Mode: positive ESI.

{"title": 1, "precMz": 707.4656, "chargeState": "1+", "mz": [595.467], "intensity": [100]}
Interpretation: Tentatively the lipid PA 35:3 (C38H69O8P, [M+Na]+). This ion alone may not settle the call. Eluted at 2780 s. Collision energy 35.

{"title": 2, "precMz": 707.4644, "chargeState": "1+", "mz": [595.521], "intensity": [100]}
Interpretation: Ion formula probably C38H69NaO8P+. This ion alone may not settle the call. Some main peaks are unassigned, so the spectrum may be mixed. Eluted at 2782 s. Collision energy 35.

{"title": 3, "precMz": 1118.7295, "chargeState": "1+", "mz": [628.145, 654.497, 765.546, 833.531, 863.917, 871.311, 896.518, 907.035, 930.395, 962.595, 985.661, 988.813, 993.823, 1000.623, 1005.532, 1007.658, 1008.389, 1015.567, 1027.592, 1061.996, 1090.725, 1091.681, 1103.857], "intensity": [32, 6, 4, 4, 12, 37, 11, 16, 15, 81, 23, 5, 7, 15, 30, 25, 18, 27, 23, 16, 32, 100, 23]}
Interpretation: Ion formula probably C60H96N9O11+. This ion alone may not settle the call. Some main peaks are unassigned, so the spectrum may be mixed. Eluted at 2765 s. Collision energy 35.

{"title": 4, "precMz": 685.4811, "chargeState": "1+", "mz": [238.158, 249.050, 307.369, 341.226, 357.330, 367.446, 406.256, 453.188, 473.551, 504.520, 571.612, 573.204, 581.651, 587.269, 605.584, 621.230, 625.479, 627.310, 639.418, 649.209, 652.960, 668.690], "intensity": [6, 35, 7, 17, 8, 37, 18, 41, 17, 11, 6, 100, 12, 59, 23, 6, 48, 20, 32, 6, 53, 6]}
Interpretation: Ion formula probably C38H70O8P+. This scan alone may not settle the call. Some main peaks are unassigned, so the spectrum may be mixed. Eluted at 2784 s. Collision energy 35.

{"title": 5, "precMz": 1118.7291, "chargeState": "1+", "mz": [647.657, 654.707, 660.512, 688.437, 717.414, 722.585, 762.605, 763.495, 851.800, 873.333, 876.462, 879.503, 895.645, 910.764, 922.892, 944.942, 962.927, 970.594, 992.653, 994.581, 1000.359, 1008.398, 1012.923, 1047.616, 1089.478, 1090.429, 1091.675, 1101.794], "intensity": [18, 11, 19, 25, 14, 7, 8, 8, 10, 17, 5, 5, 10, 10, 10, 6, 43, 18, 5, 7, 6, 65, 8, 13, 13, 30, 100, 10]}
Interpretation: Ion formula probably C60H96N9O11+. This ion alone may not settle the call. Some main peaks are unassigned, so the spectrum may be mixed. Eluted at 2769 s. Collision energy 35.

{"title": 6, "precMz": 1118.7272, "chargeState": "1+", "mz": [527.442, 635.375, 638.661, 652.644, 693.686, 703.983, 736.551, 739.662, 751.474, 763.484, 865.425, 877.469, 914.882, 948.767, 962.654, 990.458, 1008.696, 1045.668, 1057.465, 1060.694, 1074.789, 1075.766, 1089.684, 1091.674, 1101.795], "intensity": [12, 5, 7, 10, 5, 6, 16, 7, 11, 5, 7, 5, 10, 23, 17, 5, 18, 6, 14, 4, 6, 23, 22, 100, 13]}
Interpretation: Ion formula probably C60H96N9O11+. This ion alone may not settle the call. Some main peaks are unassigned, so the spectrum may be mixed. Eluted at 2778 s. Collision energy 35.

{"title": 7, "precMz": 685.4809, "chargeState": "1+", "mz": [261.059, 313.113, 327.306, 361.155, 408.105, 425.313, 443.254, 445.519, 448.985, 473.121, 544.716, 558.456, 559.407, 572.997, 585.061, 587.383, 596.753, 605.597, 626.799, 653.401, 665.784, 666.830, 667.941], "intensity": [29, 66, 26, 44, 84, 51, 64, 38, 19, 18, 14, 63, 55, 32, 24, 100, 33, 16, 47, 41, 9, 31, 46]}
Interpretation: Ion formula probably C38H70O8P+. This scan alone may not settle the call. Eluted at 2779 s. Collision energy 35.

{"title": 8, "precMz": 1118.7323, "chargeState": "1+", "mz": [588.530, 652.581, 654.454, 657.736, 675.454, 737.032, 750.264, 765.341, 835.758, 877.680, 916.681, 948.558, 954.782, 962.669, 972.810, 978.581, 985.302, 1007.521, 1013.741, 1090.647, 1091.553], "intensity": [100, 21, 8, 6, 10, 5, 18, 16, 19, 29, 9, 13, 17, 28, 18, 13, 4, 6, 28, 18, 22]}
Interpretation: Ion formula probably C60H96N9O11+. This ion alone may not settle the call. Some main peaks are unassigned, so the spectrum may be mixed. Eluted at 2767 s. Collision energy 35.

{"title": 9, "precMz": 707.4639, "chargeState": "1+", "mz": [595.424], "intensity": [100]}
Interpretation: Tentatively the lipid PA 35:3 (C38H69O8P, [M+Na]+). This ion alone may not settle the call. Eluted at 2775 s. Collision energy 35.

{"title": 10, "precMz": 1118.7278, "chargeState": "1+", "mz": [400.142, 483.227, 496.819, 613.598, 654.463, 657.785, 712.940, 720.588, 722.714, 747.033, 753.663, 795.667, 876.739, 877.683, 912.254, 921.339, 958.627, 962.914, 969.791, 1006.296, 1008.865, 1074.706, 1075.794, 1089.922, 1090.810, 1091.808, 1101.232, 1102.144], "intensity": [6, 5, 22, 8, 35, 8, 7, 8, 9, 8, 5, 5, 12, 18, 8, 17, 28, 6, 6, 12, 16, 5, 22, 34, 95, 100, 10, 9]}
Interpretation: Ion formula probably C60H96N9O11+. This ion alone may not settle the call. Some main peaks are unassigned, so the spectrum may be mixed. Eluted at 2776 s. Collision energy 35.

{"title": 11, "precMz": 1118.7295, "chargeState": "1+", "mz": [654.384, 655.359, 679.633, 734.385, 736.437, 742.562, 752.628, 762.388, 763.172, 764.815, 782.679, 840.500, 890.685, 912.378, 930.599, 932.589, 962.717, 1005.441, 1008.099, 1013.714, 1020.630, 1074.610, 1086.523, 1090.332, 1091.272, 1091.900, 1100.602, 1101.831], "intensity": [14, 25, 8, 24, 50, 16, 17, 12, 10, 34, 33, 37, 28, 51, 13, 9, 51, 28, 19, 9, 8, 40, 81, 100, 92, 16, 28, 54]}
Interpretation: Ion formula probably C60H96N9O11+. This ion alone may not settle the call. Some main peaks are unassigned, so the spectrum may be mixed. Eluted at 2782 s. Collision energy 35.

{"title": 12, "precMz": 707.4658, "chargeState": "1+", "mz": [595.442], "intensity": [100], "ann": ["C33H65NaO5P+ (loss of C5H4O3)"]}
Interpretation: Tentatively the lipid PA 35:3 (C38H69O8P, [M+Na]+). This ion alone may not settle the call. Eluted at 2773 s. Collision energy 35.

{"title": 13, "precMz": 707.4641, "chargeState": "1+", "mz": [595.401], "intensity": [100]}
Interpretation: Ion formula probably C38H69NaO8P+. This ion alone may not settle the call. Eluted at 2778 s. Collision energy 35.

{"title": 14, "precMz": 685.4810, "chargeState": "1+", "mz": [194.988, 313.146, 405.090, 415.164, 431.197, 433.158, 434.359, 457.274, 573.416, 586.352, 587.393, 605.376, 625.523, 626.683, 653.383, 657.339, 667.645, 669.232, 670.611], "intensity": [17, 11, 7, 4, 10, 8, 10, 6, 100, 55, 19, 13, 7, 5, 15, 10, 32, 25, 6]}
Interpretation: Ion formula probably C38H70O8P+. This scan alone may not settle the call. Some main peaks are unassigned, so the spectrum may be mixed. Eluted at 2782 s. Collision energy 35.

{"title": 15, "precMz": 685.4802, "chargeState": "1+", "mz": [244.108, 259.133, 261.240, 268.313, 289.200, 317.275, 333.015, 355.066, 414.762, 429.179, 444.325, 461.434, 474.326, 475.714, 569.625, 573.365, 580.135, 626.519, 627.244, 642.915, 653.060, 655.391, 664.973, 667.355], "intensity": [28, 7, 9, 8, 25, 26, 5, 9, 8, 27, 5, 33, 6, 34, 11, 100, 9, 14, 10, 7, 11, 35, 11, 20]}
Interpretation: Ion formula probably C38H70O8P+. This scan alone may not settle the call. Some main peaks are unassigned, so the spectrum may be mixed. Eluted at 2775 s. Collision energy 35.

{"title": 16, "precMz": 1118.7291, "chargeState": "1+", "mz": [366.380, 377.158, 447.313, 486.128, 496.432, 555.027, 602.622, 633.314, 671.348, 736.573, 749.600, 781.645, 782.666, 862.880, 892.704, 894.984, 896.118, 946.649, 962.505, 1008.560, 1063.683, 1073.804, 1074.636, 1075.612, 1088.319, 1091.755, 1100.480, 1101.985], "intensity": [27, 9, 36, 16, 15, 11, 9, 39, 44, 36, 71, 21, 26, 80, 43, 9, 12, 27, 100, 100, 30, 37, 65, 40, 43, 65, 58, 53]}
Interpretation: Ion formula probably C60H96N9O11+. This ion alone may not settle the call. Some main peaks are unassigned, so the spectrum may be mixed. Eluted at 2774 s. Collision energy 35.

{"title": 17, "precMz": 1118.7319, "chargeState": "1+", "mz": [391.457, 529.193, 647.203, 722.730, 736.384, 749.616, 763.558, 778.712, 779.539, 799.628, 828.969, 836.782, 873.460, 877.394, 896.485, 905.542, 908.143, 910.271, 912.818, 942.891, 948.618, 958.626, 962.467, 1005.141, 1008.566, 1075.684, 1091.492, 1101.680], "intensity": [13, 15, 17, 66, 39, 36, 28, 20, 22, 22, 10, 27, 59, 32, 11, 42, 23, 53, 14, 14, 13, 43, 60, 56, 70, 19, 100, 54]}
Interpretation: Ion formula probably C60H96N9O11+. This ion alone may not settle the call. Some main peaks are unassigned, so the spectrum may be mixed. Eluted at 2780 s. Collision energy 35.

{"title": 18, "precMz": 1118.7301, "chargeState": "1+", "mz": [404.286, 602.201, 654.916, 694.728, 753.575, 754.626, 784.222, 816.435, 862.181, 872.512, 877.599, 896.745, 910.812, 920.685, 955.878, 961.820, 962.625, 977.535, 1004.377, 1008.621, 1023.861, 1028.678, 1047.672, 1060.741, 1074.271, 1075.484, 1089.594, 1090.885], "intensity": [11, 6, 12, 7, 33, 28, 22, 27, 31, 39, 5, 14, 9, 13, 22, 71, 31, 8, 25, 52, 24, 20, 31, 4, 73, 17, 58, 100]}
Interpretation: Ion formula probably C60H96N9O11+. This ion alone may not settle the call. Some main peaks are unassigned, so the spectrum may be mixed. Eluted at 2771 s. Collision energy 35.

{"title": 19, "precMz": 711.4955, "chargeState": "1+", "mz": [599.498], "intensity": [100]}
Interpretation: Tentatively CCCCCC=CCC=CCCCCCCCC(=O)OCC(COP(=O)(O)OC)OC(=O)CCCCCCCC=CCC=CCCCCC or a related isomer (C40H71O8P, [M+H]+). Eluted at 2780 s. Collision energy 35.
Possible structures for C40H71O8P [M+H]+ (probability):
- CCC=CCC=CCC=CCCCCCCCCCC(=O)OC(COC(=O)CCCCCCCC=CCCCCCC)COP(=O)(O)OC, p=13%
- CCC=CCC=CCC=CCCCCCC(=O)OC(COC(=O)CCCCCCCCCC=CCCCCCCCC)COP(=O)(O)OC, p=6%
- CCCCCC=CCC=CCCCCCCCC(=O)OCC(COP(=O)(O)OC)OC(=O)CCCCCCCC=CCC=CCCCCC, p=6%
- CCC=CCC=CCC=CCCCCCCCC(=O)OC(COC(=O)CCCCCCCC=CCCCCCCCC)COP(=O)(O)OC, p=6%
- CCCCC=CCC=CCCCCCCCC(=O)OCC(COP(=O)(O)OC)OC(=O)CCCCCCCC=CCC=CCCCCCC, p=4%
- none of these, p=65%

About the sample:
Source given for the study: Brassica oleracea var. capitata
MS platform: LTQ-FT (Thermo Fisher Scientific)
This injection: organism: Brassica oleracea var. capitata; cultivar: Hatukoi; tissue: leaf
Project: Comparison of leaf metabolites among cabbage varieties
